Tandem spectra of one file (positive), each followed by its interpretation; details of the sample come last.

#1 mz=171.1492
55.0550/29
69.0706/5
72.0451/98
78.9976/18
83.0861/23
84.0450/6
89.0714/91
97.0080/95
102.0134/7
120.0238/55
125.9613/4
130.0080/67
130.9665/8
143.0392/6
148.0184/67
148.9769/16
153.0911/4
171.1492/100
Likely formula C9H18N2O ([M+H]+, ion C9H19N2O+). It comes off at 8.6 min.

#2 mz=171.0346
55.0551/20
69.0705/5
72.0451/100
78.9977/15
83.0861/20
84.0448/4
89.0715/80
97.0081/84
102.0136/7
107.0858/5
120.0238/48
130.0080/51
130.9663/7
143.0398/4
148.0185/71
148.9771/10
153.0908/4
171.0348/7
No formula scored well. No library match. It comes off at 9.1 min.

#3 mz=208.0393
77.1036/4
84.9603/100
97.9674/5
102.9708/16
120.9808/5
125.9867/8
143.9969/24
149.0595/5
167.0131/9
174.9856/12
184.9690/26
Reads as calcium adduct ion (CaC7H10N3O2+). Estimated probability 0.66. It comes off at 8.6 min.

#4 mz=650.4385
56.0503/3
60.0816/16 = C3H10N+
71.0736/6
86.0970/57 = C5H12N+
98.9848/3
104.1076/3
125.0000/26 = C2H6O4P+
184.0734/100 = C5H15NO4P+
554.0685/2
650.4377/33 = C33H65NO9P+ (precursor)
Probably PC 25:1;O, C33H65NO9P, as [M]+. Estimated probability 0.70. It comes off at 8.9 min.

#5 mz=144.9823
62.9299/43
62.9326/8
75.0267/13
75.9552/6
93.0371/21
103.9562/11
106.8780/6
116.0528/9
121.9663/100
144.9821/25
Likely inorganic or metal-containing ion. This scan alone may not settle the call. Estimated probability 0.78. It comes off at 8.7 min.

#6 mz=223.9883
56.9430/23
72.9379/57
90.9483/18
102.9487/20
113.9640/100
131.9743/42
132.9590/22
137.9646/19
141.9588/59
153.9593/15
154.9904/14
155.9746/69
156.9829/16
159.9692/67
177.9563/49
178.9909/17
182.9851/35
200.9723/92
Likely inorganic or metal-containing ion. Estimated probability 0.80. It comes off at 9.2 min.

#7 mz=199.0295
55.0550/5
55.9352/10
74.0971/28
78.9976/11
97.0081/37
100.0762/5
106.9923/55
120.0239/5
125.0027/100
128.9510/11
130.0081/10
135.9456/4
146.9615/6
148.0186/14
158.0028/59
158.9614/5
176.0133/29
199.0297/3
No formula scored well. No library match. It comes off at 8.7 min.

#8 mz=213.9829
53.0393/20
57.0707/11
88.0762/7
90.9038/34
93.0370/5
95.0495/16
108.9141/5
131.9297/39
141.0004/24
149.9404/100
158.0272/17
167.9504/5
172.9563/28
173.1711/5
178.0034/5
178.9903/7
No formula scored well. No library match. It comes off at 9.2 min.

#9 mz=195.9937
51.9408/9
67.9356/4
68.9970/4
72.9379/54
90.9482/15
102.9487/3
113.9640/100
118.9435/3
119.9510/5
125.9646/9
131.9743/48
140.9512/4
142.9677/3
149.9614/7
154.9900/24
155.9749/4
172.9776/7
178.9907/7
Likely inorganic or metal-containing ion. Estimated probability 0.80. It comes off at 9.1 min.

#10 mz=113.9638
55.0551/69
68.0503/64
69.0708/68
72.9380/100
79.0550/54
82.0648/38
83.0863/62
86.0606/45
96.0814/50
Reads as iron adduct ion (FeC2H4NO+). This scan alone may not settle the call. Estimated probability 0.95. It comes off at 8.7 min.

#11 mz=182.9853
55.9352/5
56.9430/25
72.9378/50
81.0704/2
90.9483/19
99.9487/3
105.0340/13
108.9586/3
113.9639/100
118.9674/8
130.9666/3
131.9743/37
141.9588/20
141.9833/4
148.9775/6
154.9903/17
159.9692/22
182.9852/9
Likely inorganic or metal-containing ion. Estimated probability 0.80. It comes off at 9.2 min.

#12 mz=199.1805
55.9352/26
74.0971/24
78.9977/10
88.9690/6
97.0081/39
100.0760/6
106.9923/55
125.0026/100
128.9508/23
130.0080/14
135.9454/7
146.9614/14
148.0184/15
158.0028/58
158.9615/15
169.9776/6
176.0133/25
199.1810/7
Best ion formula, uncertain: C11H23N2O+. Some main peaks are unassigned, so the spectrum may be mixed. It comes off at 9.2 min.

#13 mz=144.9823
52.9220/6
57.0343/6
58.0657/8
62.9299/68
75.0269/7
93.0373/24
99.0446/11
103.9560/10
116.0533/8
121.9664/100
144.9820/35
Likely inorganic or metal-containing ion. Estimated probability 0.80. It comes off at 9.1 min.

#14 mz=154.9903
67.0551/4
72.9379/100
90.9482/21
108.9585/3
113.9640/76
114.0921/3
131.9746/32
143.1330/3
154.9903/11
Likely inorganic or metal-containing ion. Estimated probability 0.80. It comes off at 9.1 min.

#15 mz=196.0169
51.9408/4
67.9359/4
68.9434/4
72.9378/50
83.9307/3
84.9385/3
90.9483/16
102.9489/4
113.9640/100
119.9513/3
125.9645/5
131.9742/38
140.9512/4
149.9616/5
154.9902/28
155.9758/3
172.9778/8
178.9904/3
Likely inorganic or metal-containing ion. Estimated probability 0.80. It comes off at 9.0 min.

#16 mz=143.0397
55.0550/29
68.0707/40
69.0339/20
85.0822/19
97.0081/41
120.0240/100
No formula scored well. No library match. It comes off at 8.7 min.

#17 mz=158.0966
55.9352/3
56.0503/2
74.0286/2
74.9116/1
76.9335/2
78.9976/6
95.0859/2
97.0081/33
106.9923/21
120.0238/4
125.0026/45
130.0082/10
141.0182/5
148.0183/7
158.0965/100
Best ion formula, uncertain: C11H12N+. May be an in-source fragment. It comes off at 8.7 min.

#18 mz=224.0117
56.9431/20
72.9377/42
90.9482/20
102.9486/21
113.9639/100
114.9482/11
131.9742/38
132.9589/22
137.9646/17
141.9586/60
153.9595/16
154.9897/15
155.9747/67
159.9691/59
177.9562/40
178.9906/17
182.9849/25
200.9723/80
Likely inorganic or metal-containing ion. Estimated probability 0.80. It comes off at 8.6 min.

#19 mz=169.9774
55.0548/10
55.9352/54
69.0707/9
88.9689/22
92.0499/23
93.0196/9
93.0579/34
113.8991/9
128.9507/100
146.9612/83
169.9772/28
Likely inorganic or metal-containing ion. Estimated probability 0.80. It comes off at 8.9 min.

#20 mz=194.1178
54.0734/4
57.0710/4 = C4H9+ loss of C7H7NO2
58.0659/33 = C3H8N+ loss of C8H8O2
69.0913/6
70.9426/5
73.9049/3
79.8810/4
82.9337/7
107.0498/5 = C7H7O+ loss of C4H9NO
108.9614/5
109.9589/7
111.9687/7
135.0442/76 = C8H7O2+ loss of C3H9N
135.1165/4 = C10H15+ loss of CHNO2
141.9708/8
194.1174/100 = C11H16NO2+ (precursor)
Best ion formula, uncertain: C11H16NO2+. The call may need more than this one scan. Estimated probability 0.67. It comes off at 8.4 min.

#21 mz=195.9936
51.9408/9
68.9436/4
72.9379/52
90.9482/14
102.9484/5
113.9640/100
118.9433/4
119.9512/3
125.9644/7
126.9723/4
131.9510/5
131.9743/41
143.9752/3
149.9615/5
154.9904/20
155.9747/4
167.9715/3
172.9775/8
Likely inorganic or metal-containing ion. Estimated probability 0.80. It comes off at 8.7 min.

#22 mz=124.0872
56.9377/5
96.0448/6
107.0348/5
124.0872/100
Best ion formula, uncertain: C6H10N3+. It comes off at 8.8 min.

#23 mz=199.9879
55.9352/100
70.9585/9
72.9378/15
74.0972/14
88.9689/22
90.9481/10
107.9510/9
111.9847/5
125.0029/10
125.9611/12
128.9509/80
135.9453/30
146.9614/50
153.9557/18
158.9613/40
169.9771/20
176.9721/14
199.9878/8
Likely inorganic or metal-containing ion. Estimated probability 0.80. It comes off at 9.1 min.

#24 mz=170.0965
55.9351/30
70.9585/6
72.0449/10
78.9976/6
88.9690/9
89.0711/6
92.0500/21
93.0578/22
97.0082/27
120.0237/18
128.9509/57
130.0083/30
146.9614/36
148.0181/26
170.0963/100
Best ion formula, uncertain: C12H12N+. Some main peaks are unassigned, so the spectrum may be mixed. It comes off at 8.5 min.

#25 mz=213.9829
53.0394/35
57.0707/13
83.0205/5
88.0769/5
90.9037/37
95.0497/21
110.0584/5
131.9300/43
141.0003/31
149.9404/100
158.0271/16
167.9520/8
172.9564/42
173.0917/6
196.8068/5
No formula scored well. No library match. It comes off at 8.4 min.

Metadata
MS platform: Q Exactive
Study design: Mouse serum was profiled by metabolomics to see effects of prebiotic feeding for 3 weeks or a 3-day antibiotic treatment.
Sample: run type: pooled QC
Project: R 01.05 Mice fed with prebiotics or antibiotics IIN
